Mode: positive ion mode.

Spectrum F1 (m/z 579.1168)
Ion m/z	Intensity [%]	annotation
253.045	100
225.066	74
255.043	23
269.027	21	C15H9O3S+
208.057	19	C5H10N3O6+
207.055	16
273.053	15
244.041	13
281.022	13
262.057	12	C9H12NO8+
505.081	12	C24H17N4O7S+
317.043	12
237.031	10
417.100	10
287.032	10
488.087	10
437.148	10
487.071	9	C24H15N4O6S+
Interpretation: Best ion formula, uncertain: C27H23N4O9S+. This scan alone may not settle the call. Estimated probability 0.74. Retention time: 288 s.

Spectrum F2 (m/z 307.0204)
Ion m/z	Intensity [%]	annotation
203.029	100	C10H7N2OS+
219.987	85
261.015	72	C12H9N2OS2+
141.974	25
221.989	20
175.034	20	C9H7N2S+
173.045	18
262.019	18
220.984	17	C9H5N2OS2+
100.972	16
222.015	16
120.046	15
137.001	15	C2H5N2O3S+
116.062	14
92.055	13
100.952	13	C3HS2+
101.023	12	C4H5O3+
234.039	12
Interpretation: Likely formula C13H10N2O3S2 ([M+H]+, ion C13H11N2O3S2+). Estimated probability 0.85. Retention time: 306 s.
Candidates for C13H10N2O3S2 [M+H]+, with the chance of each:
O=C(O)C1CSC(c2csc(-c3ccccc3O)n2)=N1: 0.13
O=C(O)C1CSC(C=Cc2nc3ccc(O)cc3s2)=N1: 0.05
none of these: 0.82

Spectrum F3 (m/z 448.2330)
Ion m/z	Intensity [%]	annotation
133.066	100	C9H9O+
105.069	13	C8H9+
351.179	11	C19H27O6+
151.080	10
192.961	9
149.065	9
123.080	9	C8H11O+
432.135	9
109.111	8
111.042	8
142.948	8
328.114	8
432.056	8
345.244	8	C22H33O3+
134.069	8
160.114	8
234.766	8
123.118	8	C9H15+
Interpretation: Best ion formula, uncertain: C24H34NO7+. Estimated probability 0.81. Retention time: 363 s.

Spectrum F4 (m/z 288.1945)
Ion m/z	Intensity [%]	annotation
159.068	100
172.075	48	C11H10NO+
270.185	47	C18H24NO+
160.073	22
184.075	17
179.063	16
255.040	15
180.060	14
198.089	13
207.055	13
271.189	12
158.059	9	C10H8NO+
286.180	9
237.033	8
186.092	7	C12H12NO+
131.084	6	C10H11+
159.042	6
171.055	6
Interpretation: Best ion formula, uncertain: C18H26NO2+. Likely class: Quinolines and derivatives. Estimated probability 0.84. Retention time: 287 s.

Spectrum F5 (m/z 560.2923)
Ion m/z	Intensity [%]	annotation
259.094	100
86.096	58	C5H12N+
277.102	58
171.113	53	C8H15N2O2+
143.120	37
243.135	35	C11H19N2O4+
241.081	25	C10H13N2O5+
144.122	22
215.142	21	C15H19O+
560.286	20	C24H42N5O10+ precursor
173.097	19	C12H13O+
300.154	19
390.173	19	C17H28NO9+
284.199	18
256.202	18	C13H26N3O2+
214.114	17
244.139	15
252.134	15	C12H18N3O3+
Interpretation: Best ion formula, uncertain: C24H42N5O10+. Estimated probability 0.58. Retention time: 192 s.
Candidates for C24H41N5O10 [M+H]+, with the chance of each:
CCC(C)C(NC(=O)C(C)NC(=O)C(CC(C)C)NC(=O)C(N)CCC(=O)O)C(=O)NC(CC(=O)O)C(=O)O: 0.07
CCC(C)C(NC(=O)C(N)CCCCNC(C)=O)C(=O)NC(CCC(=O)O)C(=O)NC(CCC(=O)O)C(=O)O (in silico): 0.04
CCC(C)C(N)C(=O)NC(CCC(=O)O)C(=O)NCC(=O)NC(C(=O)NC(CCC(=O)O)C(=O)O)C(C)CC: 0.03
CCC(C)C(N)C(=O)NC(CCCCNC(C)=O)C(=O)NC(CCC(=O)O)C(=O)NC(CCC(=O)O)C(=O)O (in silico): 0.03
none of these: 0.83

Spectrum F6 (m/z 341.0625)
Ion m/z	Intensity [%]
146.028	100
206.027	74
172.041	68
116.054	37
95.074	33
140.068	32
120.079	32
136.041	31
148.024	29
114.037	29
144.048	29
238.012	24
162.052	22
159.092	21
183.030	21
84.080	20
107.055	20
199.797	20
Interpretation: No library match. No confident formula. Low-mass fragments fit 84.080 C5H10N+. Possible markers: 84.080 (lysine or pipecolate immonium). Retention time: 232 s.

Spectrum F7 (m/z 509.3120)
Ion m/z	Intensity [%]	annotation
266.150	100	C16H21NNaO+
267.156	27
268.167	23	C16H23NNaO+
244.167	13	C14H23NNaO+
234.091	7
95.049	6	C6H7O+
168.068	6
202.110	6
149.014	6
179.974	5
191.025	5
195.132	5
263.158	5
266.105	5
138.028	5
178.126	5
284.157	5
289.139	5
Interpretation: Best ion formula, uncertain: C32H42N2NaO2+. Another ion of the same compound would help confirm this. Estimated probability 0.70. Retention time: 324 s.

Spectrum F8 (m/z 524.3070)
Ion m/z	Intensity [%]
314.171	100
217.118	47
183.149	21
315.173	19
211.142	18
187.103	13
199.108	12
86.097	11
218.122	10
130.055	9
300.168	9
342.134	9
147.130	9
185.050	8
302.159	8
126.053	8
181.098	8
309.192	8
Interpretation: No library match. No confident formula. Low-mass fragments fit 86.097 C5H12N+. Retention time: 180 s.

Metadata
Study organism: Homo sapiens
Instrument: maXis
Preparation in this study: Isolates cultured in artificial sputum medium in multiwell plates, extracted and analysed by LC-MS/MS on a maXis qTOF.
Medium: artificial sputum medium
Material: culture
Study: CF Strains ASM Media
